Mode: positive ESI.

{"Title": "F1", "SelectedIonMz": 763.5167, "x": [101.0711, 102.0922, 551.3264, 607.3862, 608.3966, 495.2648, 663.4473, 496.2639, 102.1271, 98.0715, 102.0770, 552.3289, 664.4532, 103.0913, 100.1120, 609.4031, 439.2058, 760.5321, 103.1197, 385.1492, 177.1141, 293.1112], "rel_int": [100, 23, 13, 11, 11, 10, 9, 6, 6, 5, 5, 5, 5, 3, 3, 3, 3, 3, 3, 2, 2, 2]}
Low-mass fragments fit 102.1271 C6H16N+, 101.0711 C4H9N2O+. Formula: undetermined. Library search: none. RT = 9.8 min

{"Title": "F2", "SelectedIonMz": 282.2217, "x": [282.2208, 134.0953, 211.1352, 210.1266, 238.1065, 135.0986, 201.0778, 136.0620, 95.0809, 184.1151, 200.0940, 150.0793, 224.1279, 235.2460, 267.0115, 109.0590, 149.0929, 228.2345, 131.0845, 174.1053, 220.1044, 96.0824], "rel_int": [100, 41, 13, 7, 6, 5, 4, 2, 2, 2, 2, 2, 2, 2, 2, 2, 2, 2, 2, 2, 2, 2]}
Likely formula C20H27N ([M+H]+, ion C20H28N+). This scan alone may not settle the call. RT = 9.9 min.
Candidates for C20H27N [M+H]+, with the chance of each: 0.17 N-phenyl-4-(2,4,4-trimethylpentan-2-yl)aniline, CC(C)(C)CC(C)(C)c1ccc(Nc2ccccc2)cc1 | 0.13 DBDPA, CC(C)(C)c1ccc(Nc2ccc(C(C)(C)C)cc2)cc1 | 0.04 N-butan-2-yl-2,4,6-trimethyl-N-(4-methylphenyl)aniline, CCC(C)N(c1ccc(C)cc1)c1c(C)cc(C)cc1C | 0.66 not listed
Annotated peaks: 282.2208: C20H28N+ (precursor) | 211.1352: C15H17N+• | 210.1266: C15H16N+ (loss of C5H12) | 134.0953: C9H12N+ | 131.0845: C10H11+

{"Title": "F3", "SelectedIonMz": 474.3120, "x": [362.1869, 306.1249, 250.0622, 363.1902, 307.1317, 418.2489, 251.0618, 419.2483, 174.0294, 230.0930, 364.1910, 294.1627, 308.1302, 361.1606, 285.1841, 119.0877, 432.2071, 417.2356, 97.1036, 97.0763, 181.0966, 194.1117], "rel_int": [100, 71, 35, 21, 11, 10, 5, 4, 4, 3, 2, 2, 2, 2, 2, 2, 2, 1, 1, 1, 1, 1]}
Ion formula probably C28H45NO3P+. RT = 9.9 min.
Candidates for C28H44NO3P [M+H]+, with the chance of each: 0.18 CC(C)(C)c1ccc(OP(N)(=O)Oc2ccc(C(C)(C)C)cc2C(C)(C)C)c(C(C)(C)C)c1 (in silico) | 0.82 not listed
Annotated peaks: 418.2489: C24H37NO3P+ (loss of C4H8) | 362.1869: C20H29NO3P+ | 307.1317: C16H22NO3P+• | 306.1249: C16H21NO3P+ | 250.0622: C12H13NO3P+

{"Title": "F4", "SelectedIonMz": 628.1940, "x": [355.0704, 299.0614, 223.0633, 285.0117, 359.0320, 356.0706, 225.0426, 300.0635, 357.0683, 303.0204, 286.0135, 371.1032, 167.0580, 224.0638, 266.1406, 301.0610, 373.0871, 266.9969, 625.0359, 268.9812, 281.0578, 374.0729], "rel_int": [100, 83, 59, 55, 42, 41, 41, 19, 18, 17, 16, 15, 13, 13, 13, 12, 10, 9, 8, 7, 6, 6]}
Likely siloxane background ion. RT = 10.1 min

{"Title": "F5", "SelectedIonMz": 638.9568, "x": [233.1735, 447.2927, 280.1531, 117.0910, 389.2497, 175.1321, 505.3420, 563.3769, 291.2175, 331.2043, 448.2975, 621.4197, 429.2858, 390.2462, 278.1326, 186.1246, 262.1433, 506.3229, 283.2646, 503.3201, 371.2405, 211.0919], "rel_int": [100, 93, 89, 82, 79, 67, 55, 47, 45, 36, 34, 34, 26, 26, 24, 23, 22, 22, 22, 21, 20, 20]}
Low-mass fragments fit 117.0910 C6H13O2+. Formula: undetermined. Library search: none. RT = 10.2 min

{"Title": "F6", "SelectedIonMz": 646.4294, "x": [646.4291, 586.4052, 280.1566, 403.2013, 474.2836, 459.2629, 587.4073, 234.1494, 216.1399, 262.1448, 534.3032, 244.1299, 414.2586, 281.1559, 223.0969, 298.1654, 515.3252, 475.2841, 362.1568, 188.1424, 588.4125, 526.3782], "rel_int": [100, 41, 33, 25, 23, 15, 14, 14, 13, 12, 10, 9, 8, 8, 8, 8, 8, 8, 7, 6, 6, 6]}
Ion formula probably C35H61NNaO8+. This scan alone may not settle the call. RT = 10.2 min

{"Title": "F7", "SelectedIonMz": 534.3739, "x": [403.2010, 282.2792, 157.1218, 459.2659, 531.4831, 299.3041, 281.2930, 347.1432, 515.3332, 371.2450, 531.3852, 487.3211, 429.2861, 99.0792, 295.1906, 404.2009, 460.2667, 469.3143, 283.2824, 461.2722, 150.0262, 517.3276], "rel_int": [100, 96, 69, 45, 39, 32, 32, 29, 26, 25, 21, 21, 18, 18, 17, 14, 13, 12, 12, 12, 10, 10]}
Low-mass fragments fit 157.1218 C9H17O2+. Formula: undetermined. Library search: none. RT = 10.2 min

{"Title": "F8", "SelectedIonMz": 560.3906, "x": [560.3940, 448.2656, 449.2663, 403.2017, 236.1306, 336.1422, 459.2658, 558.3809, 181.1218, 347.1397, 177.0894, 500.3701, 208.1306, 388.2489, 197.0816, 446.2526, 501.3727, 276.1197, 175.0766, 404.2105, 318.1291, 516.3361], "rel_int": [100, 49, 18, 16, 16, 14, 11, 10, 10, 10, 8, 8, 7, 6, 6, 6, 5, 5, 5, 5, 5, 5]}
Ion formula probably C31H55NNaO6+. This scan alone may not settle the call. RT = 10.3 min

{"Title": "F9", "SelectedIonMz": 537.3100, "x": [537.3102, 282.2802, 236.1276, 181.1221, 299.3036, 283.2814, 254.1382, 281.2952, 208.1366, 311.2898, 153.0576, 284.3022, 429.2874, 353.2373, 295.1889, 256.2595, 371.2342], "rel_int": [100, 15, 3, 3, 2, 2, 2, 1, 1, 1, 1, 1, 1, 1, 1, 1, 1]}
Ion formula probably C31H47NaO4P+. Another ion of the same compound would help confirm this. RT = 10.3 min

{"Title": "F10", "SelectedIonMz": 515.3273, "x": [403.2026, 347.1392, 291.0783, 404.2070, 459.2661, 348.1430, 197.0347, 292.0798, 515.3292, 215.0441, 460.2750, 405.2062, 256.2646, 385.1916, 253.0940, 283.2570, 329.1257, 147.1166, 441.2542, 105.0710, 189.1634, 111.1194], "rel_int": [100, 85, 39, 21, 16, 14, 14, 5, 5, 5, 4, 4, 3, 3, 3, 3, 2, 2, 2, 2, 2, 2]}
Likely formula C31H47O4P ([M+H]+, ion C31H48O4P+). RT = 10.3 min.
Candidates for C31H47O4P [M+H]+, with the chance of each: 0.06 CC(=O)CP(=O)(Oc1ccc(C(C)(C)C)cc1C(C)(C)C)Oc1ccc(C(C)(C)C)cc1C(C)(C)C (in silico) | 0.06 CC(C)(C)c1cc2c(c(C(C)(C)C)c1)OP(=O)(O)Oc1c(cc(C(C)(C)C)cc1C(C)(C)C)CCC2 | 0.88 not listed
Annotated peaks: 515.3292: C31H48O4P+ (precursor) | 459.2661: C27H40O4P+ (loss of C4H8) | 403.2026: C23H32O4P+ | 347.1392: C19H24O4P+ | 291.0783: C15H16O4P+

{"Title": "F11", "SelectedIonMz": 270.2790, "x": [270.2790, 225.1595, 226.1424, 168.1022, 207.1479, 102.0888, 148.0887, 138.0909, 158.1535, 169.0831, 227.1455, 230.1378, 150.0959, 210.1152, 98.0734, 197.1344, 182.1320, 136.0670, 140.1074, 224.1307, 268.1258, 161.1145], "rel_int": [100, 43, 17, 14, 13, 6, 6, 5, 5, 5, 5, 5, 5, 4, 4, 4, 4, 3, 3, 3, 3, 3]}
Low-mass fragments fit 158.1535 C9H20NO+. Formula: undetermined. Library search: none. RT = 10.3 min

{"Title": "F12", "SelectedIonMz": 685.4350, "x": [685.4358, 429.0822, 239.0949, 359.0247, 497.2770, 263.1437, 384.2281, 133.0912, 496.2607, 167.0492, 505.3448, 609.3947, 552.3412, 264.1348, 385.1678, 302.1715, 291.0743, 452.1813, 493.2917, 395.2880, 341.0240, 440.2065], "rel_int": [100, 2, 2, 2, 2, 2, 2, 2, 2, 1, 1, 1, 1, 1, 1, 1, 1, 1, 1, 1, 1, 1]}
Ion formula probably C42H63NaO4P+. Another ion of the same compound would help confirm this. RT = 10.3 min

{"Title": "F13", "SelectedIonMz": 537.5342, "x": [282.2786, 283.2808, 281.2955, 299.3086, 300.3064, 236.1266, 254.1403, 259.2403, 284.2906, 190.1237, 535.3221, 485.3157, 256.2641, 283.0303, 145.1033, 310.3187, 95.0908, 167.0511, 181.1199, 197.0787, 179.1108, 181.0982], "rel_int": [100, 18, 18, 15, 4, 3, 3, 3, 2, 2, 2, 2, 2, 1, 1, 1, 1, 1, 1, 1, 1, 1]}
[M+H]+ of C34H68N2O2; a weak lead is N-[2-(hexadecanoylamino)ethyl]hexadecanamide, CCCCCCCCCCCCCCCC(=O)NCCNC(=O)CCCCCCCCCCCCCCC or something close to it. This scan alone may not settle the call. RT = 10.4 min.
Candidates for C34H68N2O2 [M+H]+, with the chance of each: 0.70 N-[2-(hexadecanoylamino)ethyl]hexadecanamide, CCCCCCCCCCCCCCCC(=O)NCCNC(=O)CCCCCCCCCCCCCCC | 0.30 not listed
Annotated peaks: 282.2786: C18H36NO+ | 281.2955: C18H37N2+

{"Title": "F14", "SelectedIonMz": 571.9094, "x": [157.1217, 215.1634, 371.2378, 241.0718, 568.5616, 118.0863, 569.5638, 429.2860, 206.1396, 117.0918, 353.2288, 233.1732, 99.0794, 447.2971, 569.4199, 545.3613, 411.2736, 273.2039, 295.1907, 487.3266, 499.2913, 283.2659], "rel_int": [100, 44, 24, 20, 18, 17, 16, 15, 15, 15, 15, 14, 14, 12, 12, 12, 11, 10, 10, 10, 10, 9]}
Low-mass fragments fit 157.1217 C9H17O2+, 118.0863 C5H12NO2+. Formula: undetermined. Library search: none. RT = 10.4 min

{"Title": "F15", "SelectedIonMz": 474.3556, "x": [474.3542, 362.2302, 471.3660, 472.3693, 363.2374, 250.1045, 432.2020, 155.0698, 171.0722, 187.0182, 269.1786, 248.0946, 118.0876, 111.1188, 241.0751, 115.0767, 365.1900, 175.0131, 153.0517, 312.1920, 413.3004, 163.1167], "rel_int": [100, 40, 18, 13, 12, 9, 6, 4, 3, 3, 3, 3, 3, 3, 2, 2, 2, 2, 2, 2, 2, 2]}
Ion formula probably C29H48NO4+. This scan alone may not settle the call. RT = 10.5 min

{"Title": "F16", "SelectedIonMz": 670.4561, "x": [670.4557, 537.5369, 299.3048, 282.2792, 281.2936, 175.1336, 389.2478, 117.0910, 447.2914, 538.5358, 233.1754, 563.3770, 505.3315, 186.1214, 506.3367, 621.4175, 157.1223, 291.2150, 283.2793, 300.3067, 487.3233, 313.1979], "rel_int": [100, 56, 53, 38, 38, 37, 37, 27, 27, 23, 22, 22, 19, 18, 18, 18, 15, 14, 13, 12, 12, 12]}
Low-mass fragments fit 157.1223 C9H17O2+, 117.0910 C6H13O2+. Formula: undetermined. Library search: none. RT = 10.5 min

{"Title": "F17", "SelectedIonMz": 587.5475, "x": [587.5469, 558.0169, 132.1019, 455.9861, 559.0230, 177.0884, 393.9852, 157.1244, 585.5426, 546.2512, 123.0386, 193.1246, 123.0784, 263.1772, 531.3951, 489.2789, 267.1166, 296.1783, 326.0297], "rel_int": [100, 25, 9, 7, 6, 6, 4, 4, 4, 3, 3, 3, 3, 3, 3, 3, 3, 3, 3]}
Ion formula C36H72N2NaO2+; adduct and structure open. Another ion of the same compound would help confirm this. RT = 10.5 min

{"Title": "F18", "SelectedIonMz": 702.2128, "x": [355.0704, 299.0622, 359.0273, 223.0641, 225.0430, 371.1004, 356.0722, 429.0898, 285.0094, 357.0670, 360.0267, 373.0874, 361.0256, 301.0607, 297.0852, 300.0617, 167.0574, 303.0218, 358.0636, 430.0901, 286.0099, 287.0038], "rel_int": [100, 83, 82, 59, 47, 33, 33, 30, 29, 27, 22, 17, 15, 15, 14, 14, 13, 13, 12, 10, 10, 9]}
Likely siloxane background ion. RT = 10.6 min

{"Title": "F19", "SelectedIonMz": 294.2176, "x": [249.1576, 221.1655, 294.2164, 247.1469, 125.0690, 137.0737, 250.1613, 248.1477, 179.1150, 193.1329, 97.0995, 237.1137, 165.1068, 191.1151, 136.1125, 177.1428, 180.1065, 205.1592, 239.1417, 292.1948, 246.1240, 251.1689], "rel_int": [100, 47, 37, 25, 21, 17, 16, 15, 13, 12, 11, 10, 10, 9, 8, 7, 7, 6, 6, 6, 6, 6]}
Ion formula probably C16H28N3O2+. This scan alone may not settle the call. RT = 10.6 min

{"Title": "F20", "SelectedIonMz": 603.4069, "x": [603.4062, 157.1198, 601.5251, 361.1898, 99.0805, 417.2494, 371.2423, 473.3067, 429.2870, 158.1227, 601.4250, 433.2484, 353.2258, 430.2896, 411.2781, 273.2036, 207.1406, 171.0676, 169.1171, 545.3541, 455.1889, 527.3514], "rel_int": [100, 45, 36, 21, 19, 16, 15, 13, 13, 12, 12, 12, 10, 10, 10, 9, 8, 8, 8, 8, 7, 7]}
Ion formula probably C30H60NaO10+. This scan alone may not settle the call. RT = 10.6 min

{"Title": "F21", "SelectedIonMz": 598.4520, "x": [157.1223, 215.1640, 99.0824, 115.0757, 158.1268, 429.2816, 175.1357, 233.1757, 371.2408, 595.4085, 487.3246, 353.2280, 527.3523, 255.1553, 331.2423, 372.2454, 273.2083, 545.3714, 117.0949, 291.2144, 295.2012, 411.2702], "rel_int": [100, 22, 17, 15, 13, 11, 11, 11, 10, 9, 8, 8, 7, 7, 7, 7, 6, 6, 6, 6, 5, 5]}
Ion formula probably C30H64NO10+. RT = 10.7 min.
Annotated peaks: 215.1640: C12H23O3+ | 175.1357: C12H17N+• | 157.1223: C9H17O2+ | 115.0757: C6H11O2+

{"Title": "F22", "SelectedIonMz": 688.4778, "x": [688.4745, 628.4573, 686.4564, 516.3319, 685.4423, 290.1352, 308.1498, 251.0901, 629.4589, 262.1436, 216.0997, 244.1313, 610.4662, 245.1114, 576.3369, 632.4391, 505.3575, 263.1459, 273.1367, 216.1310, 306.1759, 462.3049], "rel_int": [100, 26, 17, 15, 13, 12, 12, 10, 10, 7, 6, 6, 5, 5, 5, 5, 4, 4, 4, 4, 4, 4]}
Ion formula probably C40H66NO8+. This scan alone may not settle the call. RT = 10.8 min

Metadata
Source: Staphylococcus aureus
MS platform: maXis
Treatment: monoculture
Setting: anaerobic
Extract: methanol-water (4:1)
Method: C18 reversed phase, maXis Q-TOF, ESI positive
Material: culture XAD16 extract
Strain: JE2
Medium: BHI with XAD16
Data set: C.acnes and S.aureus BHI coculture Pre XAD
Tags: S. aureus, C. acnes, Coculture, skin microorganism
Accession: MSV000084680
